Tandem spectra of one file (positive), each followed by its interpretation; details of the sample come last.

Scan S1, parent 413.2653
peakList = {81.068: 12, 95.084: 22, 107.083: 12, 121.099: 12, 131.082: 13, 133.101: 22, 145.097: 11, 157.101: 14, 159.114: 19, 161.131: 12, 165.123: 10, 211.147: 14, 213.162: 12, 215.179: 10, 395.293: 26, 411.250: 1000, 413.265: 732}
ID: Ion formula C24H38NaO4+; adduct and structure open. A better scan would help confirm this. Elutes at 343 s.

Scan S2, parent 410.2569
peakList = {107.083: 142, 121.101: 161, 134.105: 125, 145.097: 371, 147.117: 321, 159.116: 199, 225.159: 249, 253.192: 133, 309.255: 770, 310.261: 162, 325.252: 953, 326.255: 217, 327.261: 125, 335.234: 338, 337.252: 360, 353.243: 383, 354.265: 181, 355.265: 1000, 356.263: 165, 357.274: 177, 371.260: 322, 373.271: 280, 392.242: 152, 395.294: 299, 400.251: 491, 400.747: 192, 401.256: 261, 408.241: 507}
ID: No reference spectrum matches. No confident formula. Precursor loses H2O to 392.242. Low-mass fragments fit 159.116 C12H15+, 147.117 C11H15+, 121.101 C9H13+. Elutes at 344 s.

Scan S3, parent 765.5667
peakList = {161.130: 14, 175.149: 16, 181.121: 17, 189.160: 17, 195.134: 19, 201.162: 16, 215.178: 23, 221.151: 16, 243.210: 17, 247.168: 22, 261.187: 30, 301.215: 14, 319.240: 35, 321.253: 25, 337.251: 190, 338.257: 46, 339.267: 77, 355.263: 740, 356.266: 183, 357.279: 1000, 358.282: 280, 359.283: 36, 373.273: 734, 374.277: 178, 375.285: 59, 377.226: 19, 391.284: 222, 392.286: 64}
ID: Best ion formula, uncertain: C48H77O7+. Estimated probability 0.76. Elutes at 336 s.
Peak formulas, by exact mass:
391.284 = C24H39O4+
375.285 = C24H39O3+
373.273 = C24H37O3+
357.279 = C24H37O2+
355.263 = C24H35O2+
339.267 = C24H35O+
337.251 = C24H33O+

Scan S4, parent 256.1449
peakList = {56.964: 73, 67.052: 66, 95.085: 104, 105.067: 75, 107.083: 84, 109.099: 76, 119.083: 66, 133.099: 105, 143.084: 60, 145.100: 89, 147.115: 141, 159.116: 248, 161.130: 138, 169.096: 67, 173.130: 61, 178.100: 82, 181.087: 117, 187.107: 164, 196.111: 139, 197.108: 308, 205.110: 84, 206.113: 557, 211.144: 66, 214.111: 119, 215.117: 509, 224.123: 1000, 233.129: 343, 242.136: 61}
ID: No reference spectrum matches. No confident formula. Low-mass fragments fit 159.116 C12H15+, 145.100 C11H13+, 95.085 C7H11+. Elutes at 329 s.

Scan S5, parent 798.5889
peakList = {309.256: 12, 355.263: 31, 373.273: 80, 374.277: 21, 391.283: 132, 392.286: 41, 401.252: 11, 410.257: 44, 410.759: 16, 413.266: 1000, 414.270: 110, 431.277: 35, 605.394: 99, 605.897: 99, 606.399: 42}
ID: Best ion formula, uncertain: C48H80NO8+. This ion alone may not settle the call. Estimated probability 0.75. Elutes at 341 s.
Peak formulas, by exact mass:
605.394 = C35H57O8+
413.266 = C26H37O4+

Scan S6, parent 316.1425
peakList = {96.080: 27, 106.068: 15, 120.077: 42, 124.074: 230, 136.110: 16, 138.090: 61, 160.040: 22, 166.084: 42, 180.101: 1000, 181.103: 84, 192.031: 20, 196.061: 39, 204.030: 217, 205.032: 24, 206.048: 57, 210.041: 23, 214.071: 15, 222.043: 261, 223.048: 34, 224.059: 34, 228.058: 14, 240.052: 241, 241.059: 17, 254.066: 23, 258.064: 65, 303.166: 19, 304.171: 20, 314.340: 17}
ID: Reads as calcium adduct ion (CaC13H26NO5+). Estimated probability 0.51. Elutes at 324 s.

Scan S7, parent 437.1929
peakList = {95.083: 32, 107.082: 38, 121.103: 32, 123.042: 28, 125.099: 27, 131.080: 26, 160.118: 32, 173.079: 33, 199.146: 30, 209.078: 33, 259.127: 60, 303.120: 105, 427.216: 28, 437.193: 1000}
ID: Best ion formula, uncertain: C24H30NaO6+. A better scan would help confirm this. Estimated probability 0.71. Elutes at 349 s.
Structure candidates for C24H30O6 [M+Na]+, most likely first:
Dimethyldibenzylidene sorbitol, Cc1ccc(C2OC3COC(c4ccc(C)c(C)c4)OC3C(C(O)CO)O2)cc1C 10%
CCc1ccc(C2OC3COC(c4ccc(CC)cc4)OC3C(C(O)CO)O2)cc1 5%
not listed 85%
Peak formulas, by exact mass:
437.193 = C24H30NaO6+ precursor
259.127 = C14H20NaO3+
199.146 = C15H19+
173.079 = C8H13O4+
123.042 = C7H7O2+

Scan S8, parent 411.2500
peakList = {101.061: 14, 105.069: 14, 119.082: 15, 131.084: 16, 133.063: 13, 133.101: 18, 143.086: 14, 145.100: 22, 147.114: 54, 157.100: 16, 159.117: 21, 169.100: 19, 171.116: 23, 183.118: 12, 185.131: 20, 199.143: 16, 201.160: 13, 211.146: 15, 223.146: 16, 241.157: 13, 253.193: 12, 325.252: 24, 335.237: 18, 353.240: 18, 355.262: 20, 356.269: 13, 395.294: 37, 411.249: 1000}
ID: Ion C24H36NaO4+, likely [M+Na]+ of C24H36O4; structure open. Likely class: Steroids and steroid derivatives. A better scan would help confirm this. Estimated probability 0.90. Elutes at 345 s.
Structure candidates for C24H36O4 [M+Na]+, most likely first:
3,12-Diketocholanic acid, CC(CCC(=O)O)C1CCC2C3CCC4CC(=O)CCC4(C)C3CC(=O)C12C 48%
CC(C=CC(=O)O)C1CCC2C3C(=O)CC4CC(O)CCC4(C)C3CCC12C 5%
not listed 47%
Peak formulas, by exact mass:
411.249 = C24H36NaO4+ precursor
353.240 = C22H34NaO2+ (loss of C2H2O2)
335.237 = C24H31O+ (loss of H5NaO3)
325.252 = C23H33O+ (loss of CH3NaO3)
253.193 = C19H25+
241.157 = C17H21O+
185.131 = C14H17+
171.116 = C13H15+
169.100 = C13H13+
157.100 = C12H13+
145.100 = C11H13+
133.101 = C10H13+
133.063 = C9H9O+
131.084 = C10H11+
105.069 = C8H9+

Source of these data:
Species: Homo sapiens
Acquired on: maXis
Preparation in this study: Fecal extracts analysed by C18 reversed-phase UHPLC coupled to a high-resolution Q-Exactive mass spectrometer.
Material: feces
Clinical group: ulcerative colitis
Title: IBD Severity Part 2 Human Samples
Repository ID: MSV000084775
